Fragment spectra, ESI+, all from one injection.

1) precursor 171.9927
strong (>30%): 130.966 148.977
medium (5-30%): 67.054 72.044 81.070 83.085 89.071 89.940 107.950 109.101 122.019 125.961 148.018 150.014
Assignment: Reads as inorganic or metal-containing ion. Observed at 1.2 min.

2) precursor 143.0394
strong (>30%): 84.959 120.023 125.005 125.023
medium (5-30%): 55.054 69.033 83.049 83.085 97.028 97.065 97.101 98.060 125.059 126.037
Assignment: Fragments with one fitting formula: 98.060 C5H8NO+, 97.065 C6H9O+, 83.049 C5H7O+, 69.033 C4H5O+. Observed at 1.2 min.

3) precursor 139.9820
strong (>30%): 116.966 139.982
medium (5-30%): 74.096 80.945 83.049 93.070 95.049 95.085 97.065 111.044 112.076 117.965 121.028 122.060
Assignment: Unassigned. Observed at 1.2 min.

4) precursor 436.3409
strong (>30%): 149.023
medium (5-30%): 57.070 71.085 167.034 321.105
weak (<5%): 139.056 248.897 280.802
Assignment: Ion C26H46NO4+, likely [M+NH4]+ of C26H42O4; structure open. Class: Benzene and substituted derivatives. Observed at 1.2 min.
Peaks:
  57.070: C4H9+
  71.085: C5H11+
  149.023: C8H5O3+
  167.034: C8H7O4+
Possible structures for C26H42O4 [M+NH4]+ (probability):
  Dinonyl phthalate, CCCCCCCCCOC(=O)c1ccccc1C(=O)OCCCCCCCCC, p=0.11
  Octyl decyl phthalate, CCCCCCCCCCOC(=O)c1ccccc1C(=O)OCCCCCCCC, p=0.05
  1-O-heptyl 2-O-undecyl benzene-1,2-dicarboxylate, CCCCCCCCCCCOC(=O)c1ccccc1C(=O)OCCCCCCC, p=0.04
  bis(2-ethylheptyl) benzene-1,2-dicarboxylate, CCCCCC(CC)COC(=O)c1ccccc1C(=O)OCC(CC)CCCCC, p=0.03
  something else, p=0.77

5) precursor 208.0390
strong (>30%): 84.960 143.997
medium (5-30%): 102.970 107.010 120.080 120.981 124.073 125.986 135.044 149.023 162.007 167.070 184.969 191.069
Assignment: Reads as inorganic or metal-containing ion. This scan alone may not settle the call. Observed at 1.2 min.

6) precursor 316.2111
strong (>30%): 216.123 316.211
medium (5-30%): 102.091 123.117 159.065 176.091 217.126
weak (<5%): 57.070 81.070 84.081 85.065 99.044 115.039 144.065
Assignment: [M+H]+ of C16H29NO5; best candidate, uncertain: COC(=O)CCC(=O)OCCN1C(C)(C)CC(O)CC1(C)C. Observed at 1.3 min.
Peaks:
  84.081: C5H10N+
  85.065: C5H9O+
  102.091: C5H12NO+
  115.039: C5H7O3+
  123.117: C9H15+ (loss of C7H15NO5)
  159.065: C7H11O4+ (loss of C9H19NO)
  176.091: C7H14NO4+ (loss of C9H16O)
  216.123: C10H18NO4+ (loss of C6H12O)
  316.211: C16H30NO5+ (precursor)
Possible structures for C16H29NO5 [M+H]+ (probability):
  COC(=O)CCC(=O)OCCN1C(C)(C)CC(O)CC1(C)C, p=0.66
  C=C(CC(=O)OC)OOCCN1C(C)(C)CC(O)CC1(C)C, p=0.06
  COC(=O)CCC(=O)OCCN1C(C)(C)CCC(O)C1(C)C, p=0.03
  something else, p=0.25

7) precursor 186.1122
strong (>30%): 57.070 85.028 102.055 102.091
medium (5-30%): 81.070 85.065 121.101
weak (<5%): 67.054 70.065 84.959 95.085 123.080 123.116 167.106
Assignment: Ion C9H16NO3+, likely [M+H]+ of C9H15NO3; structure open. Observed at 1.3 min.
Peaks:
  57.070: C4H9+ (loss of C5H7NO3)
  70.065: C4H8N+ (loss of C5H8O3)
  81.070: C6H9+ (loss of C3H7NO3)
  85.028: C4H5O2+ (loss of C5H11NO)
  85.065: C5H9O+ (loss of C4H7NO2)
  102.055: C4H8NO2+ (loss of C5H8O)
  102.091: C5H12NO+ (loss of C4H4O2)
  123.080: C8H11O+ (loss of CH5NO2)
Possible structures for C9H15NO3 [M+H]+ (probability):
  CC(=O)CC(=O)NC(=O)CC(C)C (in silico), p=0.07
  2-methyl-N-(3-oxobutanoyl)butanamide, CCC(C)C(=O)NC(=O)CC(C)=O, p=0.06
  N-(3-oxobutanoyl)pentanamide, CCCCC(=O)NC(=O)CC(C)=O, p=0.04
  something else, p=0.83

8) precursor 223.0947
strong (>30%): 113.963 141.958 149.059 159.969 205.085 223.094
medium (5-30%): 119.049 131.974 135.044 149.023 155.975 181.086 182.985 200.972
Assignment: Precursor loses H2O to 205.085. Observed at 1.3 min.

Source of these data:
Mass spectrometer: Q Exactive
Run type: blank
Method: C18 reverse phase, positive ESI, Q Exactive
Project: Chemical and Genetic Fungal Diversity
